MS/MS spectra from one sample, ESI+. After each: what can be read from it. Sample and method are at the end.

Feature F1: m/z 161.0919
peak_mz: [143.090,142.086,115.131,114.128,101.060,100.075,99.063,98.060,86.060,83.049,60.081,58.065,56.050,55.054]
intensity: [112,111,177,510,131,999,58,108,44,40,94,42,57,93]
annotation: [null,null,null,null,"C5H9O2+ (CH4N2O lost)","C5H10NO+ (CH3NO2 lost)",null,"C5H8NO+ (CH5NO2 lost)","C4H8NO+ (C2H5NO2 lost)","C5H7O+ (CH6N2O2 lost)","C3H10N+ (C3H3NO3 lost)","C3H8N+ (C3H5NO3 lost)","C3H6N+ (C3H7NO3 lost)","C4H7+ (C2H6N2O3 lost)"]
Interpretation: Tentative composition C6H13N2O3+. Confidence 0.89. RT 70 s.
Ranked candidates for C6H12N2O3 [M+H]+: 5-(carbamoylamino)pentanoic acid, NC(=O)NCCCCC(=O)O, p=0.16; not listed, p=0.84

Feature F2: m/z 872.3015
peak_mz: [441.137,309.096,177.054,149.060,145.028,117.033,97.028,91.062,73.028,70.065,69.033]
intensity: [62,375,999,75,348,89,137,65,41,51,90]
annotation: ["C20H25O11+","C15H17O7+","C10H9O3+","C9H9O2+","C9H5O2+","C8H5O+","C5H5O2+",null,"C3H5O2+",null,"C4H5O+"]
Interpretation: C35H54NO24+; most likely C35H50O24 as [M+NH4]+. No structure assigned. Likely class: Cinnamic acids and derivatives. Confidence 0.88. RT 221 s.

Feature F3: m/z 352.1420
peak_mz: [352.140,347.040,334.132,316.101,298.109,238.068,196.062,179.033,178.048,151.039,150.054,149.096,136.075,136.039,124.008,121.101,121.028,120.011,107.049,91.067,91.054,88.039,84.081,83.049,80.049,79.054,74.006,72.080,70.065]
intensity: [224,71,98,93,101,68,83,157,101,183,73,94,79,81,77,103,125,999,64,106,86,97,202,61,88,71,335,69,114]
annotation: ["C14H26NO7S+ precursor",null,"C14H24NO6S+ (H2O lost)",null,"C14H20NO4S+ (3 H2O lost)",null,null,"C9H7O4+ (C5H19NO3S lost)",null,"C8H7O3+","C8H8NO2+","C10H13O+","C8H10NO+","C7H6NO2+",null,"C9H13+","C7H5O2+","C3H6NO2S+","C7H7O+",null,"C7H7+","C3H6NO2+","C5H10N+","C5H7O+","C5H6N+","C6H7+","C2H4NS+","C4H10N+","C4H8N+"]
Interpretation: Tentative composition C14H26NO7S+. A better scan would help confirm this. Confidence 0.73. RT 230 s.

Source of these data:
Organism or sample type: Mus musculus
Instrument: Q Exactive
Study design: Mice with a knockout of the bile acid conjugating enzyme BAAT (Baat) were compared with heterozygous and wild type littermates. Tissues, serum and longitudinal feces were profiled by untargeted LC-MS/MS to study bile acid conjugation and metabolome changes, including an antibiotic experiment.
Material: feces
Genotype: wild type
Extract: 70% methanol
Project: BAAT knockout mouse metabolome
Accession: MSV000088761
